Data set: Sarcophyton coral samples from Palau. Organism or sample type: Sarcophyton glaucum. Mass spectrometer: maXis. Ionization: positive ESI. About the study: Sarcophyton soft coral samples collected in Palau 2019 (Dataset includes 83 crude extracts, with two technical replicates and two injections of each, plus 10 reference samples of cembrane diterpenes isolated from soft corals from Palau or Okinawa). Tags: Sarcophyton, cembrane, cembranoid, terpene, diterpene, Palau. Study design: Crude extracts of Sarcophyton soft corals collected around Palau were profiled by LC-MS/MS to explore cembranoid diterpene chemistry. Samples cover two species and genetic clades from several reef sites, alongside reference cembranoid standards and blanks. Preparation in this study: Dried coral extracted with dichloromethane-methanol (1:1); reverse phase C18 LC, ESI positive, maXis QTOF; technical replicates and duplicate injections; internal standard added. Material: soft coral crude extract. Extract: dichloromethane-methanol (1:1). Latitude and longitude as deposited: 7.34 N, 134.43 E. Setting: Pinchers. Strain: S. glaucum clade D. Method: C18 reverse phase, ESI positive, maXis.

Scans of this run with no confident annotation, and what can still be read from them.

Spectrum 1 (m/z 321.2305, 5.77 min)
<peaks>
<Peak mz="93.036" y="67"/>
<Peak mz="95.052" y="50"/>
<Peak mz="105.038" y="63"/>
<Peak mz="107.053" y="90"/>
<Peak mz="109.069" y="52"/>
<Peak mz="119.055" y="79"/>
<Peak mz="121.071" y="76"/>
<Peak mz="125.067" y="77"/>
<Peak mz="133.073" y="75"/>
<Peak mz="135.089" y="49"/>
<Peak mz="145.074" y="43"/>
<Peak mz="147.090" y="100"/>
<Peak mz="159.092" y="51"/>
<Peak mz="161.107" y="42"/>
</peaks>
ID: Unassigned.

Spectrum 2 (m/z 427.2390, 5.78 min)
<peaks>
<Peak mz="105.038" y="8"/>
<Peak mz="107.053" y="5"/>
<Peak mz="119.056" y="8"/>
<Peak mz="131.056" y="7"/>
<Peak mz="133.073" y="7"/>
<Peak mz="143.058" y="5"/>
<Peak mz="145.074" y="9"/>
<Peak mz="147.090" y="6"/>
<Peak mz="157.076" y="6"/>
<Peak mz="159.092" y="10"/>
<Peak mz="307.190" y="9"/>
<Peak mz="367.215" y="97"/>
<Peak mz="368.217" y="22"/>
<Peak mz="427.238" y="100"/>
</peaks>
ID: Low-mass fragments fit 157.076 C10H9N2+.

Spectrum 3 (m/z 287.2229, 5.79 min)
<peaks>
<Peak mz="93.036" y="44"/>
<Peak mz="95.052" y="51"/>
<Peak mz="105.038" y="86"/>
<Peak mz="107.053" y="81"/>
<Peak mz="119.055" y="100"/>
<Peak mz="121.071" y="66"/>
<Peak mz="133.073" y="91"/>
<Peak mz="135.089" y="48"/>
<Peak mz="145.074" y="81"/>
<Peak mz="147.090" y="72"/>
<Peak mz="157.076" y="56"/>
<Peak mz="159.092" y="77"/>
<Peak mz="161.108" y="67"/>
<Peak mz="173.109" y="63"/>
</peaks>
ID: Low-mass fragments fit 157.076 C10H9N2+.

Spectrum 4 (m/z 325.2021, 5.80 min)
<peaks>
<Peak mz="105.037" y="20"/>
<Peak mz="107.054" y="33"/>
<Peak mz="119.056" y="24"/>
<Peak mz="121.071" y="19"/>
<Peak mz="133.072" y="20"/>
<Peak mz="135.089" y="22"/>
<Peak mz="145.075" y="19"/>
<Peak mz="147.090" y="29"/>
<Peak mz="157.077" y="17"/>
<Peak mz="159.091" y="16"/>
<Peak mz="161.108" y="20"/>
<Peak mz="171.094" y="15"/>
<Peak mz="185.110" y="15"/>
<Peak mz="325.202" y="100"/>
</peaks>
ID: No annotation.

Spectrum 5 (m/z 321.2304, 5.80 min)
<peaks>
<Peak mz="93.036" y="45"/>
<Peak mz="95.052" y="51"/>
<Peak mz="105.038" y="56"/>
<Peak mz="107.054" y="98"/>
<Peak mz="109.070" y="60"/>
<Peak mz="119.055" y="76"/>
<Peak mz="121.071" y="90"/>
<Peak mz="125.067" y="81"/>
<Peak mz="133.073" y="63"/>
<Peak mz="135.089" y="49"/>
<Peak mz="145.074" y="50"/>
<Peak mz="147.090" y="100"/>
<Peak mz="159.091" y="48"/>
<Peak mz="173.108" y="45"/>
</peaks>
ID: Unassigned.

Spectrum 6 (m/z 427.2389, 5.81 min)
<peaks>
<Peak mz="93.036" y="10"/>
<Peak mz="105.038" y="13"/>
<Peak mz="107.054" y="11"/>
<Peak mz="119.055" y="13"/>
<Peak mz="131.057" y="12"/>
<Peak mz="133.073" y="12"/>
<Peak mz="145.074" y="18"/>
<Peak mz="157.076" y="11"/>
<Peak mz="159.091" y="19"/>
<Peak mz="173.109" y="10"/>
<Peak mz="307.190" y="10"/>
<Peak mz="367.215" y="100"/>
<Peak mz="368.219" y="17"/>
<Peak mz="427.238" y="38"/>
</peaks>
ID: Low-mass fragments fit 157.076 C10H9N2+.

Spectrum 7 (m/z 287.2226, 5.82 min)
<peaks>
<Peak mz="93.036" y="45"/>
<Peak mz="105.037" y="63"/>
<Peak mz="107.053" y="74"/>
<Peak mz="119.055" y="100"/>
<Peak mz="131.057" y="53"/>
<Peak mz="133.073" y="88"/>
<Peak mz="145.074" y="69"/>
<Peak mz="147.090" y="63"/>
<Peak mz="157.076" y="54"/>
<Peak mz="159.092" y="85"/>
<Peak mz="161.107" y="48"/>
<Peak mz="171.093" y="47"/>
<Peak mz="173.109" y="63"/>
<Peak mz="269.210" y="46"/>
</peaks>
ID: Mass differences fit H2O to 269.210. Low-mass fragments fit 157.076 C10H9N2+.

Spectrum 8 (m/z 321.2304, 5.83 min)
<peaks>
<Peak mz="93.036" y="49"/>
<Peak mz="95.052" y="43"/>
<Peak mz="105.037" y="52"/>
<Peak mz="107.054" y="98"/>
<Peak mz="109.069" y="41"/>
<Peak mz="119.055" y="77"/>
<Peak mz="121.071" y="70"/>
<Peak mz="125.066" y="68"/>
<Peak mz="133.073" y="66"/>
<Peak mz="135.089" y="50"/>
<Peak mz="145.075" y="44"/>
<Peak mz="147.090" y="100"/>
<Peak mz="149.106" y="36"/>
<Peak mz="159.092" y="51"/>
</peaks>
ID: No confident match or formula.

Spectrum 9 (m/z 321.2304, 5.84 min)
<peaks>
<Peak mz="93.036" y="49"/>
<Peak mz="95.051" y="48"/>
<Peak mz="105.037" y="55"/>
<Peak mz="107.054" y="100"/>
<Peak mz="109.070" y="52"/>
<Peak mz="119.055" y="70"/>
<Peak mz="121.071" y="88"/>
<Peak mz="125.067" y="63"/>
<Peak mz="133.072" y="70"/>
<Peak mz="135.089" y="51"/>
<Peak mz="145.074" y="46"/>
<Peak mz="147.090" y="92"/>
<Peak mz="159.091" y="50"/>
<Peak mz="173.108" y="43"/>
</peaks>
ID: No annotation.

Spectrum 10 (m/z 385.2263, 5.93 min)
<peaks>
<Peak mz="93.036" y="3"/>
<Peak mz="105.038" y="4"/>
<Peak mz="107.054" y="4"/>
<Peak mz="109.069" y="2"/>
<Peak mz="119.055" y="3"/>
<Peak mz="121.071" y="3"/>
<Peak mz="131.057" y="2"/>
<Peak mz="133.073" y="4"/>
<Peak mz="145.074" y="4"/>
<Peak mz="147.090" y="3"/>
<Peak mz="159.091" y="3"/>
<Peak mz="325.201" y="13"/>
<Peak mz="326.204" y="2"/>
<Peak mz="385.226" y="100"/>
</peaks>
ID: Unknown.

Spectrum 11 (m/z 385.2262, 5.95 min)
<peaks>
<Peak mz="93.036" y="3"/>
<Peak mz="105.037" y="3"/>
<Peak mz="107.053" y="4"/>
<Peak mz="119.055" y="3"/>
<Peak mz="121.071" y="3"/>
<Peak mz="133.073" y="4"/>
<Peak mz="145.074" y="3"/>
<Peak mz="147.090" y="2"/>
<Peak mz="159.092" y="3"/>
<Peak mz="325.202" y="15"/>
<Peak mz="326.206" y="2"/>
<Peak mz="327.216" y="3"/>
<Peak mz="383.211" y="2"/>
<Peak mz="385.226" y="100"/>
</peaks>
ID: Unknown.

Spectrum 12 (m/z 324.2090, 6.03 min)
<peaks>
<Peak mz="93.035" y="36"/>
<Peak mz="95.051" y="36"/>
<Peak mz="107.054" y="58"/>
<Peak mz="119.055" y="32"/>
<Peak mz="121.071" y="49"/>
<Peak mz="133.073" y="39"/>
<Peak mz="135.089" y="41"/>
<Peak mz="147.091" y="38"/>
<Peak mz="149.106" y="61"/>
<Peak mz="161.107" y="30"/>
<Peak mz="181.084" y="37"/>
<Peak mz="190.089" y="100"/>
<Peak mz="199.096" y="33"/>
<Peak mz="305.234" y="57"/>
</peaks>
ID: No annotation.

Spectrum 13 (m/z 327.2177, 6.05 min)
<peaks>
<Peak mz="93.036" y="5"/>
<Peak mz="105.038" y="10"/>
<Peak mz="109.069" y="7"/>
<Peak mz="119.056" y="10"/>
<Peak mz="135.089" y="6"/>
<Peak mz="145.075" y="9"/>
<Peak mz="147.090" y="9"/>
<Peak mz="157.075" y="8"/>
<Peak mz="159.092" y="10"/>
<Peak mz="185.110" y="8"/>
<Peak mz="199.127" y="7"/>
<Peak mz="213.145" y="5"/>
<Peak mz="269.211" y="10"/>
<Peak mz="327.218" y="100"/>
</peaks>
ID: Unknown.

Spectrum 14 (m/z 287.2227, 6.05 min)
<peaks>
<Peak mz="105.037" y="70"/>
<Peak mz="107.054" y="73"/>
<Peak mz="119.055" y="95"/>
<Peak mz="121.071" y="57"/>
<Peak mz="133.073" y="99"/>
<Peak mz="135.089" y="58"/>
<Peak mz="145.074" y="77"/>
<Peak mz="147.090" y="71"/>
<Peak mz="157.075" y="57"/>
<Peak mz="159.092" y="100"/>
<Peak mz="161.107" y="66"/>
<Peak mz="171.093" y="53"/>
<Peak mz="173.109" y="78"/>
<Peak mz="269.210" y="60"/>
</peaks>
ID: Low-mass fragments fit 157.075 C10H9N2+.

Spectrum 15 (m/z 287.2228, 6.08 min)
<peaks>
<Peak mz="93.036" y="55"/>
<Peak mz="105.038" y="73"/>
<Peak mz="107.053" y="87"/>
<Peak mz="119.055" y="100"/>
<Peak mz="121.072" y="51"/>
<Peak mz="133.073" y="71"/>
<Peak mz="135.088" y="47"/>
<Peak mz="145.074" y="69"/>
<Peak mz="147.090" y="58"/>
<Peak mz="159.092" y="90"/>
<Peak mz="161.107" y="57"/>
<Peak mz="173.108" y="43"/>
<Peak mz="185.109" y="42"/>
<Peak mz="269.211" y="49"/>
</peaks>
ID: Mass differences fit H2O to 269.211.

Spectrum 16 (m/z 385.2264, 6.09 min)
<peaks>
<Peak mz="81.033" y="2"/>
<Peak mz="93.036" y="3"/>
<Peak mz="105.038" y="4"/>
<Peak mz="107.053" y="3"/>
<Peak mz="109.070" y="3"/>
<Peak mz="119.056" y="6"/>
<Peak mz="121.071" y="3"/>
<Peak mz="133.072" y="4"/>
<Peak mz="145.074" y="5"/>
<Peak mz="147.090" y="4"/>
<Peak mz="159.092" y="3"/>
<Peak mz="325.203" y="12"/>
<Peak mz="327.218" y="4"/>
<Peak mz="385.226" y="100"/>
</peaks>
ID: Low-mass fragments fit 81.033 C5H5O+.

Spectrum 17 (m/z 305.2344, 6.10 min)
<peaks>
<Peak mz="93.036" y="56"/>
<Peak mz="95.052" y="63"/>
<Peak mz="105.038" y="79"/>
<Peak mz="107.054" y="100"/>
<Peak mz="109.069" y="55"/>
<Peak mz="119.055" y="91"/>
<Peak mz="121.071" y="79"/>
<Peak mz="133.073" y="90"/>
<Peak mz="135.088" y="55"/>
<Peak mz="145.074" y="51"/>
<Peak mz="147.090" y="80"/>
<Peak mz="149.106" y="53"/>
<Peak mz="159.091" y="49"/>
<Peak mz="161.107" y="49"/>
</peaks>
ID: No confident match or formula.

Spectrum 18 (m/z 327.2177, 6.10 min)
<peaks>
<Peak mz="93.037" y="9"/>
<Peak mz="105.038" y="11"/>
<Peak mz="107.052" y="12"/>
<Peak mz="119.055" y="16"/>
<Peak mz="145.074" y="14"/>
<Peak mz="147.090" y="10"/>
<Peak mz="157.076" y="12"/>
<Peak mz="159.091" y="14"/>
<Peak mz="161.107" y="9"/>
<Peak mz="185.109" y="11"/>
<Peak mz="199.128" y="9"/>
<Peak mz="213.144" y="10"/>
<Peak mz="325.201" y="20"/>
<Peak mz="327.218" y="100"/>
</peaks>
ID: Tentative composition C18H31O5+. This spectrum alone may not be enough to confirm it.

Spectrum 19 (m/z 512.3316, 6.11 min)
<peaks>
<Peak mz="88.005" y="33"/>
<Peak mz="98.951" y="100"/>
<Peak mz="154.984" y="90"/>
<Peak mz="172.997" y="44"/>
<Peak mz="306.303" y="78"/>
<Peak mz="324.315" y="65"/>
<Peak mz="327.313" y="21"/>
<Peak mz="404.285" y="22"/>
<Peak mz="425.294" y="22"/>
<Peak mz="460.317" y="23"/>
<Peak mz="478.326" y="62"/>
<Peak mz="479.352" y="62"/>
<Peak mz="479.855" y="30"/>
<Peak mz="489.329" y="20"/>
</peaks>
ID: No confident match or formula.

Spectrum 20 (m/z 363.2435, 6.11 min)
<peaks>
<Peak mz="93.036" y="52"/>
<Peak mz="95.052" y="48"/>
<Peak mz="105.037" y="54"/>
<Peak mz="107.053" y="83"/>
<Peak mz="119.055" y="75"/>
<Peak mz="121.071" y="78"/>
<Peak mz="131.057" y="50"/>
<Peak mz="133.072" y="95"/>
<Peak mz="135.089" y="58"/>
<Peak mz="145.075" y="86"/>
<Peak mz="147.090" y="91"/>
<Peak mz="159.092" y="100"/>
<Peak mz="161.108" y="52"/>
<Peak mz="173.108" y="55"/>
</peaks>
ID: Not annotated.

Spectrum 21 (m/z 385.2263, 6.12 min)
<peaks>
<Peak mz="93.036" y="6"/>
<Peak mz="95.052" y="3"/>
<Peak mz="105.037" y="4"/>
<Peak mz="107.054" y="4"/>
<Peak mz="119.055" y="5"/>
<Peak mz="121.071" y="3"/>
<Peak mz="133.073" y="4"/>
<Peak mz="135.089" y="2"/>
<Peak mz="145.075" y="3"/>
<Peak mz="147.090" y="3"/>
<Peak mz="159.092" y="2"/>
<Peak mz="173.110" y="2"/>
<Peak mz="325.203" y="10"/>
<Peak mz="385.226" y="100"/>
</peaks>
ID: Not annotated.

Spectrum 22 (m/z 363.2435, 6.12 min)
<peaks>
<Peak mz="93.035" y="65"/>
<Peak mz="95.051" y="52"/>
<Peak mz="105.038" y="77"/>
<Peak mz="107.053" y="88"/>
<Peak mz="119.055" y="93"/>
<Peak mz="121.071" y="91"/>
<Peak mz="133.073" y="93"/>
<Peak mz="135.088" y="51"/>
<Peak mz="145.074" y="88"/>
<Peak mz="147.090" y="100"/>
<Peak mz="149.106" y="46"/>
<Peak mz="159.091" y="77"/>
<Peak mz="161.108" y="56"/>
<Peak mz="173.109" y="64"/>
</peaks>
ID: No annotation.

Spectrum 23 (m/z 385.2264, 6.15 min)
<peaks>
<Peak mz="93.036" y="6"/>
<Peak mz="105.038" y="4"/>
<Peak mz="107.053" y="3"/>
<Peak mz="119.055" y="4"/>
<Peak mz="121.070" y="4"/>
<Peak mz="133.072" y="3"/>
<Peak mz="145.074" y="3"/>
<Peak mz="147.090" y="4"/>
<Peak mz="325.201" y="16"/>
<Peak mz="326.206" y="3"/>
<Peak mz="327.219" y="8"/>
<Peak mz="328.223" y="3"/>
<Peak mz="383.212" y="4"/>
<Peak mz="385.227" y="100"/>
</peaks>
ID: Unassigned.

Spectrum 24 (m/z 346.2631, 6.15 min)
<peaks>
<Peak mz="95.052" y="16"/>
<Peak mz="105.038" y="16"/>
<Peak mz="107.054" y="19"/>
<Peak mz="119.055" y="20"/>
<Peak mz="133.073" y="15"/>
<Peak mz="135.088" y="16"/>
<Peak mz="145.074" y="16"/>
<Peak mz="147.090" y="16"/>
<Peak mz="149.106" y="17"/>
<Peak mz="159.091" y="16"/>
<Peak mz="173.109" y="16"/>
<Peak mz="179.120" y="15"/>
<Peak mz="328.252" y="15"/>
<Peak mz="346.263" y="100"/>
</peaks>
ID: Mass differences fit H2O to 328.252.

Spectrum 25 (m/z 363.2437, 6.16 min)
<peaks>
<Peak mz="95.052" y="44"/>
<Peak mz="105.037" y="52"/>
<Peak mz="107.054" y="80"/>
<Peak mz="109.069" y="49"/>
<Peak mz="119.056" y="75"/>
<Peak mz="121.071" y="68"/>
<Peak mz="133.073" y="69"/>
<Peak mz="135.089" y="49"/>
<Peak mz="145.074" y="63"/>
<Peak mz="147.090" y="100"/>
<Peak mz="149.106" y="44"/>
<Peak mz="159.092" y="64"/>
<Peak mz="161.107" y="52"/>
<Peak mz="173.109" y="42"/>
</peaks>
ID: Unknown.

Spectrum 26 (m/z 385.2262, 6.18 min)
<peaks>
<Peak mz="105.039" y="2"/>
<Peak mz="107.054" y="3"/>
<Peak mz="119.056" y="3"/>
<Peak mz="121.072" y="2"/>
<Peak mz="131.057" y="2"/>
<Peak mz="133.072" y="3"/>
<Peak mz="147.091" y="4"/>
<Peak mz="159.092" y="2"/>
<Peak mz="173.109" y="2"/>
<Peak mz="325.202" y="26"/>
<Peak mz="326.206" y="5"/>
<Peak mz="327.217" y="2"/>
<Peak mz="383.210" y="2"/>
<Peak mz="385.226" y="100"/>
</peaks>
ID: Unknown.

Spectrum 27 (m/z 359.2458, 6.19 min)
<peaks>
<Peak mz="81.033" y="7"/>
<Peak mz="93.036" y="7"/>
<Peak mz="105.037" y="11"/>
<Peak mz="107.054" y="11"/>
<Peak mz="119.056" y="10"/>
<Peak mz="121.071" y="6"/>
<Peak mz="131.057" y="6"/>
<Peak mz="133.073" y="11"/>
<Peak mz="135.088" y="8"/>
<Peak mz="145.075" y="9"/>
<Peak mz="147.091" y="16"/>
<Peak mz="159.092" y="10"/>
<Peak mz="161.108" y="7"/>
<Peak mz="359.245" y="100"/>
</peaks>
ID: Low-mass fragments fit 81.033 C5H5O+.

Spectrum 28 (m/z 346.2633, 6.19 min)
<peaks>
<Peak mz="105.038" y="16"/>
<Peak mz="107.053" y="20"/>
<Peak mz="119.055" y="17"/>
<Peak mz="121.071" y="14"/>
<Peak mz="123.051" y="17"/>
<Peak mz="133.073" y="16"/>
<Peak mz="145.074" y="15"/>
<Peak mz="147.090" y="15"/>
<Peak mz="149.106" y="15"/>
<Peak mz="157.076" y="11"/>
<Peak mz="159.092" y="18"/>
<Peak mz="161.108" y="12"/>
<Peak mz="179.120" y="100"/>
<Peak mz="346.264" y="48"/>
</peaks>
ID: Unassigned.

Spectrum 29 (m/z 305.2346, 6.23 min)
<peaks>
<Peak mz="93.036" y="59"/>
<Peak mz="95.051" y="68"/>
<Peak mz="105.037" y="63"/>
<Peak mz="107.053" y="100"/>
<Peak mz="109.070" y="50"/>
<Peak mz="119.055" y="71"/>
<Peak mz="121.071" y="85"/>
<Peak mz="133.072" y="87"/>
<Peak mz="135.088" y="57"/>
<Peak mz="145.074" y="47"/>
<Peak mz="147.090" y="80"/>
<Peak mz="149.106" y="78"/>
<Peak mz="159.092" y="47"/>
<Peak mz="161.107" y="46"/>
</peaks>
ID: Unknown.
